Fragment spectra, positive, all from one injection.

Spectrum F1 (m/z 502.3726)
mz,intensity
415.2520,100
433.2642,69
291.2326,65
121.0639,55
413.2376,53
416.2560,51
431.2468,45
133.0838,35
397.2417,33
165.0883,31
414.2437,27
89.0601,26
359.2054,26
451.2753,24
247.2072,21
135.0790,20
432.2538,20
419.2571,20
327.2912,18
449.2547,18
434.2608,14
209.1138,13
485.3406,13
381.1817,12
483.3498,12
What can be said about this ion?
Ion formula probably C27H52NO7+. A better scan would help confirm this. Some main peaks are unassigned, so the spectrum may be mixed. Elutes at 6.9 min.

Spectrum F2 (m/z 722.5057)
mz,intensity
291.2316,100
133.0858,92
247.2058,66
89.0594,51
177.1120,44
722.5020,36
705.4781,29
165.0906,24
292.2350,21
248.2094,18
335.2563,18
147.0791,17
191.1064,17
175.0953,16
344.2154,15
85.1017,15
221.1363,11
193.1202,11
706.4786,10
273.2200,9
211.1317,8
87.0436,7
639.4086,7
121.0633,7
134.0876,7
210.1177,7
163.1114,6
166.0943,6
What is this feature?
Tentatively CCCCCCCCCc1ccc(OCCOCCOCCOCCOCCOCCOCCOCCOCCOCCOCCO)cc1 or a related isomer (C37H68O12, [M+NH4]+). Elutes at 7.0 min.
Chance of each structure for C37H68O12 [M+NH4]+: CCCCCCCCCc1ccc(OCCOCCOCCOCCOCCOCCOCCOCCOCCOCCOCCO)cc1 0.27 | CCCCCCC(C)(C)c1ccc(OCCOCCOCCOCCOCCOCCOCCOCCOCCOCCOCCO)cc1 0.14 | CCC(C)CCC(CC)c1ccc(OCCOCCOCCOCCOCCOCCOCCOCCOCCOCCOCCO)cc1 0.03 | something else 0.56
Annotated peaks: 85.1017 C6H13+ | 87.0436 C4H7O2+ | 89.0594 C4H9O2+ | 133.0858 C6H13O3+ | 163.1114 C11H15O+ | 165.0906 C10H13O2+ | 175.0953 C8H15O4+ | 177.1120 C8H17O4+ | 191.1064 C12H15O2+ | 211.1317 C12H19O3+ | 247.2058 C17H27O+ | 273.2200 C19H29O+ | 291.2316 C19H31O2+ | 335.2563 C21H35O3+ | 705.4781 C37H69O12+ (loss of NH3) | 722.5020 C37H72NO12+ precursor

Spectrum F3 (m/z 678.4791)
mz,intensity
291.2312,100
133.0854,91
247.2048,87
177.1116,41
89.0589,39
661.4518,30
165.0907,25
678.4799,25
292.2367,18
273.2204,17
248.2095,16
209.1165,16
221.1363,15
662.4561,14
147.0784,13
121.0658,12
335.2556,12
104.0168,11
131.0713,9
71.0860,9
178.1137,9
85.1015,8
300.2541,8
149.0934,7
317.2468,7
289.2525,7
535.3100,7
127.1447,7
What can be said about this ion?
Tentatively CCCCCCCCCc1ccc(OCCOCCOCCOCCOCCOCCOCCOCCOCCOCCO)cc1 or a related isomer (C35H64O11, [M+NH4]+). Elutes at 7.0 min.
Chance of each structure for C35H64O11 [M+NH4]+: CCCCCCCCCc1ccc(OCCOCCOCCOCCOCCOCCOCCOCCOCCOCCO)cc1 0.27 | CCCCCCC(C)(C)c1ccc(OCCOCCOCCOCCOCCOCCOCCOCCOCCOCCO)cc1 0.16 | CC(C)CC(C)CC(C)c1ccc(OCCOCCOCCOCCOCCOCCOCCOCCOCCOCCO)cc1 0.04 | something else 0.53
Annotated peaks: 71.0860 C5H11+ | 85.1015 C6H13+ | 89.0589 C4H9O2+ | 133.0854 C6H13O3+ | 165.0907 C10H13O2+ | 177.1116 C8H17O4+ | 209.1165 C12H17O3+ | 247.2048 C17H27O+ | 273.2204 C19H29O+ | 289.2525 C20H33O+ | 291.2312 C19H31O2+ | 317.2468 C21H33O2+ | 535.3100 C26H47O11+ | 661.4518 C35H65O11+ (loss of NH3) | 678.4799 C35H68NO11+ precursor

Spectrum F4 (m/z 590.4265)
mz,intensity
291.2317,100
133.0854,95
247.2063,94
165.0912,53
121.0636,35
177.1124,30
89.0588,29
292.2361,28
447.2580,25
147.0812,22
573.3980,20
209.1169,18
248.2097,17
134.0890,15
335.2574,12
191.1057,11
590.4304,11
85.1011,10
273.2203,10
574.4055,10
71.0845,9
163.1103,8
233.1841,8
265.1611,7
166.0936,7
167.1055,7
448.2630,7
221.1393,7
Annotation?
Tentatively CCCCCCCCCc1ccc(OCCOCCOCCOCCOCCOCCOCCOCCO)cc1 or a related isomer (C31H56O9, [M+NH4]+). Elutes at 7.0 min.
Chance of each structure for C31H56O9 [M+NH4]+: CCCCCCC(C)(C)c1ccc(OCCOCCOCCOCCOCCOCCOCCOCCO)cc1 0.19 | CCCCCCCCCc1ccc(OCCOCCOCCOCCOCCOCCOCCOCCO)cc1 0.19 | something else 0.62
Annotated peaks: 71.0845 C5H11+ | 85.1011 C6H13+ | 121.0636 C8H9O+ | 165.0912 C10H13O2+ | 167.1055 C10H15O2+ | 191.1057 C12H15O2+ | 209.1169 C12H17O3+ | 273.2203 C19H29O+ | 291.2317 C19H31O2+ | 447.2580 C22H39O9+ | 573.3980 C31H57O9+ (loss of NH3) | 590.4304 C31H60NO9+ precursor

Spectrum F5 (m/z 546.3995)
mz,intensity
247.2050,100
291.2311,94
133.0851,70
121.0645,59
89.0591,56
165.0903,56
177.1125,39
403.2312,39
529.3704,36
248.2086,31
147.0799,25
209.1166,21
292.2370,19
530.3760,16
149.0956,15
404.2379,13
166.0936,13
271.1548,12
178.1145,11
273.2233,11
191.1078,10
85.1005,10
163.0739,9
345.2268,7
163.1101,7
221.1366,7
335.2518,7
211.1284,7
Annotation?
Tentatively CCCCCCCCCc1ccc(OCCOCCOCCOCCOCCOCCOCCO)cc1 or a related isomer (C29H52O8, [M+NH4]+). Class: Benzene and substituted derivatives. Elutes at 7.0 min.
Chance of each structure for C29H52O8 [M+NH4]+: CCCCCCCCCc1ccc(OCCOCCOCCOCCOCCOCCOCCO)cc1 0.22 | CCCCCCC(C)(C)c1ccc(OCCOCCOCCOCCOCCOCCOCCO)cc1 0.18 | something else 0.60
Annotated peaks: 85.1005 C6H13+ | 121.0645 C8H9O+ | 147.0799 C10H11O+ | 149.0956 C10H13O+ | 165.0903 C10H13O2+ | 209.1166 C12H17O3+ | 247.2050 C17H27O+ | 291.2311 C19H31O2+ | 345.2268 C18H33O6+ | 403.2312 C20H35O8+ | 529.3704 C29H53O8+ (loss of NH3)

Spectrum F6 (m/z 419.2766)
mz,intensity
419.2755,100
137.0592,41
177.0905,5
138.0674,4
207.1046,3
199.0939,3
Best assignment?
Ion formula probably C23H40NaO5+. A better scan would help confirm this. Elutes at 7.1 min.
Annotated peaks: 137.0592 C8H9O2+ | 177.0905 C11H13O2+ | 199.0939 C8H16NaO4+ | 419.2755 C23H40NaO5+ precursor

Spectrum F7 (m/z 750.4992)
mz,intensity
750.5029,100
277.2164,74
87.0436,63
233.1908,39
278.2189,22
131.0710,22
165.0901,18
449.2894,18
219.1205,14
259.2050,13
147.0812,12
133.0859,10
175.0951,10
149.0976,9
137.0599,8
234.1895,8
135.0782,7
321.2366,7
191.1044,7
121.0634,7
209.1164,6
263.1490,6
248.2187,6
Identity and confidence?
By mass alone: 137.0599 C8H9O2+, 133.0859 C6H13O3+, 87.0436 C4H7O2+. Elutes at 7.1 min.

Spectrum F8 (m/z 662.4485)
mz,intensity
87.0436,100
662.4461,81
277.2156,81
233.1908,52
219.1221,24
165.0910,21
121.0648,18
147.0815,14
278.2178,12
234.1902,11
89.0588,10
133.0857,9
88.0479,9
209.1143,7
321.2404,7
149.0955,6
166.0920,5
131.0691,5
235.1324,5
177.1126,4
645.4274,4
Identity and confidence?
Tentatively CCCCCCCCc1ccc(OCCOCCOCCOCCOCCOCCOCCOCCOCCOC(C)=O)cc1 or a related isomer (C34H60O11, [M+NH4]+). Elutes at 7.1 min.
Chance of each structure for C34H60O11 [M+NH4]+: CCCCCCCCc1ccc(OCCOCCOCCOCCOCCOCCOCCOCCOCCOC(C)=O)cc1 0.22 | CC(=O)OCCOCCOCCOCCOCCOCCOCCOCCOCCOc1ccc(C(C)(C)CC(C)(C)C)cc1 (in silico) 0.06 | something else 0.72
Annotated peaks: 87.0436 C4H7O2+ | 89.0588 C4H9O2+ | 121.0648 C8H9O+ | 131.0691 C6H11O3+ | 133.0857 C6H13O3+ | 149.0955 C10H13O+ | 165.0910 C10H13O2+ | 177.1126 C8H17O4+ | 219.1221 C10H19O5+ | 235.1324 C14H19O3+ | 277.2156 C18H29O2+ | 662.4461 C34H64NO11+ precursor

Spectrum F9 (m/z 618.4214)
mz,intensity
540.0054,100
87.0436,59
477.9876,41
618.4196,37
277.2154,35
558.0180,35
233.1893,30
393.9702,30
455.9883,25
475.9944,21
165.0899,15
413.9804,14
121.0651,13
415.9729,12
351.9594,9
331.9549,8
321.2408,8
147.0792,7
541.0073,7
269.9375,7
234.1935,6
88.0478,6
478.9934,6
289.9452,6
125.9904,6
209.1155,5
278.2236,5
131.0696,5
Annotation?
Composition C32H60NO10+; not identified further. Some main peaks are unassigned, so the spectrum may be mixed. Elutes at 7.1 min.

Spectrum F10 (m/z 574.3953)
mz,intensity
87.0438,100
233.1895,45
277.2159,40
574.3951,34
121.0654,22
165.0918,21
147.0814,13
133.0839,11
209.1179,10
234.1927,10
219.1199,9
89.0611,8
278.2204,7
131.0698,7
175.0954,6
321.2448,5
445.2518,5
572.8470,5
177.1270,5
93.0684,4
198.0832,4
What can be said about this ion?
Ion formula probably C30H56NO9+. The call may need more than this one scan. Elutes at 7.2 min.
Chance of each structure for C30H52O9 [M+NH4]+: CC(=O)OCCOCCOCCOCCOCCOCCOCCOc1ccc(C(C)(C)CC(C)(C)C)cc1 (in silico) 0.10 | CCCCCCCCc1ccc(OCCOCCOCCOCCOCCOCCOCCOC(C)=O)cc1 0.09 | something else 0.81
Annotated peaks: 87.0438 C4H7O2+ | 121.0654 C8H9O+ | 131.0698 C6H11O3+ | 175.0954 C8H15O4+ | 177.1270 C12H17O+ | 233.1895 C16H25O+ | 277.2159 C18H29O2+ | 574.3951 C30H56NO9+ precursor

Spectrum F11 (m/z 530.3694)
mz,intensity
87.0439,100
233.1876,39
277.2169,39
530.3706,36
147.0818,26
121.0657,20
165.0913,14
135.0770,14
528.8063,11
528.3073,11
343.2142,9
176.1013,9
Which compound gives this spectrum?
Ion formula probably C28H52NO8+. Another ion of the same compound would help confirm this. Elutes at 7.2 min.

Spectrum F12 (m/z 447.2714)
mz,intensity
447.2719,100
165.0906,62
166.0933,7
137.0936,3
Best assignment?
Ion C24H40NaO6+, likely [M+Na]+ of C24H40O6; structure open. A better scan would help confirm this. Elutes at 7.3 min.
Annotated peaks: 137.0936 C7H14NaO+ | 165.0906 C10H13O2+ | 447.2719 C24H40NaO6+ precursor

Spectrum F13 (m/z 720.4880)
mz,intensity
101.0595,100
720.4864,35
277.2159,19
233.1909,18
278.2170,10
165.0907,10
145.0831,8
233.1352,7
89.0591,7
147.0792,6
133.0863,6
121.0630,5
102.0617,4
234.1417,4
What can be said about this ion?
By mass alone: 101.0595 C5H9O2+, 89.0591 C4H9O2+. Elutes at 7.3 min.

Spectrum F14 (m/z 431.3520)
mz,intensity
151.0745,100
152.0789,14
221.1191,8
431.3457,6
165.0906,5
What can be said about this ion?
Ion C28H47O3+, likely [M+H]+ of C28H46O3; structure open. Elutes at 7.4 min.
Chance of each structure for C28H46O3 [M+H]+: Cc1c(O)cc2c(c1C)OC(C)(C(=O)CCC(C)CCCC(C)CCCC(C)C)CC2 (in silico) 0.08 | Cc1c(O)cc2c(c1C)OC(C)(CCCC(C)CCCC(C)CCCC(C)C)CC2=O 0.04 | something else 0.88
Annotated peaks: 151.0745 C9H11O2+ | 165.0906 C10H13O2+

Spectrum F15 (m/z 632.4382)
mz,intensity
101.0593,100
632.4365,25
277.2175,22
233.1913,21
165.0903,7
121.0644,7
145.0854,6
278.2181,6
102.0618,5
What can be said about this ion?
Tentatively CCCCCCCCc1ccc(OCCOCCOCCOCCOCCOCCOCCOCCC(=O)OCC)cc1 or a related isomer (C33H58O10, [M+NH4]+). Elutes at 7.4 min.
Chance of each structure for C33H58O10 [M+NH4]+: CCC(=O)OCCOCCOCCOCCOCCOCCOCCOCCOc1ccc(C(C)(C)CC(C)(C)C)cc1 (in silico) 0.08 | CCCCCCCCc1ccc(OCCOCCOCCOCCOCCOCCOCCOCCC(=O)OCC)cc1 0.03 | something else 0.89
Annotated peaks: 101.0593 C5H9O2+ | 121.0644 C8H9O+ | 145.0854 C7H13O3+ | 165.0903 C10H13O2+ | 632.4365 C33H62NO10+ precursor

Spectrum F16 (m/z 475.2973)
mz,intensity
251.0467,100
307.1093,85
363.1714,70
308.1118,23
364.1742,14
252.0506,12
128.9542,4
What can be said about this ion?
Ion C28H44O4P+, likely [M+H]+ of C28H43O4P; structure open. Elutes at 7.8 min.
Chance of each structure for C28H43O4P [M+H]+: bis(2,4-ditert-butylphenyl) hydrogen phosphate, CC(C)(C)c1ccc(OP(=O)(O)Oc2ccc(C(C)(C)C)cc2C(C)(C)C)c(C(C)(C)C)c1 0.30 | bis(2,6-ditert-butylphenyl) hydrogen phosphate, CC(C)(C)c1cccc(C(C)(C)C)c1OP(=O)(O)Oc1c(C(C)(C)C)cccc1C(C)(C)C 0.07 | CC(C)(C)CC(C)(C)c1ccc(OP(=O)(O)Oc2ccc(C(C)(C)CC(C)(C)C)cc2)cc1 0.04 | bis(3,5-ditert-butylphenyl) hydrogen phosphate, CC(C)(C)c1cc(OP(=O)(O)Oc2cc(C(C)(C)C)cc(C(C)(C)C)c2)cc(C(C)(C)C)c1 0.03 | something else 0.56
Annotated peaks: 251.0467 C12H12O4P+ | 307.1093 C16H20O4P+ | 363.1714 C20H28O4P+

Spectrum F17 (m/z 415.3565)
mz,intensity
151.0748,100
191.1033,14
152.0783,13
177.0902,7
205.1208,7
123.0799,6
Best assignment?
Ion C28H47O2+, likely [M+H]+ of C28H46O2; structure open. Elutes at 8.5 min.
Chance of each structure for C28H46O2 [M+H]+: CC(C)=CCCC(C)CCCC(C)CCCC1(C)CCc2cc(O)c(C)c(C)c2O1 0.28 | CC(C)=CCCC(C)CCCC(C)CCCC1(C)CCc2c(C)c(O)cc(C)c2O1 0.13 | something else 0.59
Annotated peaks: 123.0799 C8H11O+ | 151.0748 C9H11O2+ | 177.0902 C11H13O2+

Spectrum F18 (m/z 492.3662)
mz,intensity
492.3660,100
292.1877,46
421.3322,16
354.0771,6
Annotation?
Ion C27H51NNaO5+, likely [M+Na]+ of C27H51NO5; structure open. A better scan would help confirm this. Elutes at 8.5 min.
Annotated peaks: 292.1877 C15H27NNaO3+ | 492.3660 C27H51NNaO5+ precursor

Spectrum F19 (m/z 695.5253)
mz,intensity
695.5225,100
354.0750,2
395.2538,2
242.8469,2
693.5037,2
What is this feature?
Ion formula probably C42H72NaO6+. A better scan would help confirm this. Elutes at 9.3 min.

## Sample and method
Species: Homo sapiens
Acquired on: maXis
Preparation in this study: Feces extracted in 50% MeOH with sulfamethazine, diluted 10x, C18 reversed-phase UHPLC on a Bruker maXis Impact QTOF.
Material: feces
Extract: 50% methanol
Method: C18 RP-UHPLC, Bruker maXis Impact
Treatment: with buffer
Clinical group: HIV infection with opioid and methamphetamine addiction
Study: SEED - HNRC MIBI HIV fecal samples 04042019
Tags: CMI, SEED, HIV, fecal, Human
Repository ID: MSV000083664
